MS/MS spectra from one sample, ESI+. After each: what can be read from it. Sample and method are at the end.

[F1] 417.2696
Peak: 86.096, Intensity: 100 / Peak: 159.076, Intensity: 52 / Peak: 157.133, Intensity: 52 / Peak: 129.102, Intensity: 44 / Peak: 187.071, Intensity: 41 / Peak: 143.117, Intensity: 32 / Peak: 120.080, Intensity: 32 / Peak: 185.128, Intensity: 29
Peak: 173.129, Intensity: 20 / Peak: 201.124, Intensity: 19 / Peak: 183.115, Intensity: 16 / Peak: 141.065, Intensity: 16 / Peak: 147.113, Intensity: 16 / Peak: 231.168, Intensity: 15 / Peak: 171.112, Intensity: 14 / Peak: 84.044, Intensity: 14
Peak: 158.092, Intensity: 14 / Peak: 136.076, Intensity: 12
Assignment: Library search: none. Formula: undetermined. Small ions: 158.092 C6H12N3O2+, 147.113 C6H15N2O2+, 141.065 C6H9N2O2+, 136.076 C8H10NO+, 129.102 C6H13N2O+, 86.096 C5H12N+, 84.044 C4H6NO+. RT = 220 s

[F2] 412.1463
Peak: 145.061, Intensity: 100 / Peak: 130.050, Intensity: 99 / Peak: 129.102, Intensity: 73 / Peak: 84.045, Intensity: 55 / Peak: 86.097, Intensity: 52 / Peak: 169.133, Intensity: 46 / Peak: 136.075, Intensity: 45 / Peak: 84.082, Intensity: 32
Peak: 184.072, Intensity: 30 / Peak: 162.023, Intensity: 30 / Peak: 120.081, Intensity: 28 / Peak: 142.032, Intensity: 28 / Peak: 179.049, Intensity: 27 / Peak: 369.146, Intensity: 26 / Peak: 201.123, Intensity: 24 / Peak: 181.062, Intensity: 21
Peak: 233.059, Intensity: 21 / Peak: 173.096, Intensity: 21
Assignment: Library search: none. Formula: undetermined. Small ions: 145.061 C5H9N2O3+, 130.050 C5H8NO3+, 129.102 C6H13N2O+, 86.097 C5H12N+. RT = 222 s

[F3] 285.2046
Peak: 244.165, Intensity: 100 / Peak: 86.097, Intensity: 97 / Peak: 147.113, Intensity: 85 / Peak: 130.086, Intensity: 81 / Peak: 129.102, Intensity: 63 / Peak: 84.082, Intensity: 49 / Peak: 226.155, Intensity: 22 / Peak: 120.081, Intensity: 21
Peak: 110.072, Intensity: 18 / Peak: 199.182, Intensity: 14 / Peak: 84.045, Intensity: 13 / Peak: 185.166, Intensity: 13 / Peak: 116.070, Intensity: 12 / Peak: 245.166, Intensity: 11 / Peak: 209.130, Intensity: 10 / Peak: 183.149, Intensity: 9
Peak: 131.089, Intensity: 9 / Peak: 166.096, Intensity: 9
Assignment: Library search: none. Formula: undetermined. Small ions: 120.081 C8H10N+, 110.072 C5H8N3+, 84.045 C4H6NO+. RT = 222 s

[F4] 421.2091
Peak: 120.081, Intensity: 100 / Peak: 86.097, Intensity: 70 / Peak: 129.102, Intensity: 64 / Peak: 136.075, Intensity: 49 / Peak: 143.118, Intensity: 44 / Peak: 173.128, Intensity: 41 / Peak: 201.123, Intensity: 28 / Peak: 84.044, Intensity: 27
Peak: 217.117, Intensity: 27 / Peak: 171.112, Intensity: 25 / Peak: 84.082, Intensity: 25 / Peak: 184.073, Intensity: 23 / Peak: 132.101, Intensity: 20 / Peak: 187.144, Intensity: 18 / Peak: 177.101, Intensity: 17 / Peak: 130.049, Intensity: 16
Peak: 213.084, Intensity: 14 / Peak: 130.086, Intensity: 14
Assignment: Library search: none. Formula: undetermined. Small ions: 173.128 C8H17N2O2+, 143.118 C7H15N2O+, 129.102 C6H13N2O+, 120.081 C8H10N+, 84.044 C4H6NO+. RT = 222 s

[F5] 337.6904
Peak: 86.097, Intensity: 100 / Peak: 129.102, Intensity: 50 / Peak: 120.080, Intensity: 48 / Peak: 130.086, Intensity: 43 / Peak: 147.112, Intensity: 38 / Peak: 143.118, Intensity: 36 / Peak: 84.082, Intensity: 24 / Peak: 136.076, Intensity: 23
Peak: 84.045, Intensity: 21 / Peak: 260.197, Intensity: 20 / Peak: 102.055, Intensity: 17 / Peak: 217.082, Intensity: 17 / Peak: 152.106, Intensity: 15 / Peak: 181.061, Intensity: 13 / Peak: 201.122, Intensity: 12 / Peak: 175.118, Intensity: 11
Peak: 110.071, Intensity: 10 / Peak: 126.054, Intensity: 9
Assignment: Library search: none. Formula: undetermined. Small ions: 136.076 C8H10NO+, 130.086 C6H12NO2+, 129.102 C6H13N2O+, 110.071 C5H8N3+, 102.055 C4H8NO2+. RT = 216 s

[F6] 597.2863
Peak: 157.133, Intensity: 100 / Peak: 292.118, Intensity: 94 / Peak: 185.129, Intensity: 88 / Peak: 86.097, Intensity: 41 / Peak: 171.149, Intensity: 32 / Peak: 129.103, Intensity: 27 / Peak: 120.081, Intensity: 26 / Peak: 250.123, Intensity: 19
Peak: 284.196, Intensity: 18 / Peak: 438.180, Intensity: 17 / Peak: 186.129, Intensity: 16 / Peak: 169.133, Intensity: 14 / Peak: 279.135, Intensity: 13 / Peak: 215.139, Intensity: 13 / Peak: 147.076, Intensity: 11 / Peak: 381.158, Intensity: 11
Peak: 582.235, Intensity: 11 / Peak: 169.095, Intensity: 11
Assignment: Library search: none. Formula: undetermined. Small ions: 171.149 C9H19N2O+, 157.133 C8H17N2O+, 129.103 C6H13N2O+, 120.081 C8H10N+. RT = 223 s

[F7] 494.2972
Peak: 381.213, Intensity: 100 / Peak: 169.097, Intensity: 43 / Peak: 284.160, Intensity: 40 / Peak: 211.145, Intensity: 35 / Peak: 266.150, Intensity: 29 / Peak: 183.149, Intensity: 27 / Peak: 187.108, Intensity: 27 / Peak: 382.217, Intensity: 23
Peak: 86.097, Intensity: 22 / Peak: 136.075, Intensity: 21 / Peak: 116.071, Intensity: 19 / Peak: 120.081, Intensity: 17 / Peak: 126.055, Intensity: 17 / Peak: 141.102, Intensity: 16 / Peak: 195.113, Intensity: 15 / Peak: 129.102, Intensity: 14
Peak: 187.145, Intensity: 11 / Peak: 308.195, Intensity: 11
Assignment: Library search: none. Candidate ion formulas, none certain: C24H40N5O6+ 0.18. Small ions: 169.097 C8H13N2O2+, 129.102 C6H13N2O+, 126.055 C6H8NO2+, 120.081 C8H10N+, 116.071 C5H10NO2+, 86.097 C5H12N+. RT = 216 s

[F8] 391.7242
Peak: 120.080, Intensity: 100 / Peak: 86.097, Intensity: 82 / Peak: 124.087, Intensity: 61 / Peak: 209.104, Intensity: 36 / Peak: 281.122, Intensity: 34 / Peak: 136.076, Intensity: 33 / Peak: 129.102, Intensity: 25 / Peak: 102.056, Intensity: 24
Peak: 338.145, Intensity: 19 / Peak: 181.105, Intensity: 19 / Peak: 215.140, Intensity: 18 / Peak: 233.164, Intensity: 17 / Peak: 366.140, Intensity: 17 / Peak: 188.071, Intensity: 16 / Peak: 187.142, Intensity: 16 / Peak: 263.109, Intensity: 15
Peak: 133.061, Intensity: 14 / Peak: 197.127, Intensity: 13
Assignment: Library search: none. Formula: undetermined. Small ions: 136.076 C8H10NO+, 129.102 C6H13N2O+, 124.087 C6H10N3+, 120.080 C8H10N+, 86.097 C5H12N+. RT = 218 s

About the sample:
Source: Kyphosus vaigiensis
Instrument: maXis
Preparation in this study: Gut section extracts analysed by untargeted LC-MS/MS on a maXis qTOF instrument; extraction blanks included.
Setting: farmed
Treatment: mixed Sargassum and Gracilaria diet
Material: gut (foregut or midgut)
Dataset: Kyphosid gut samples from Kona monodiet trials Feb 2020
Keywords: fish, seaweed, digestion, metabolomics
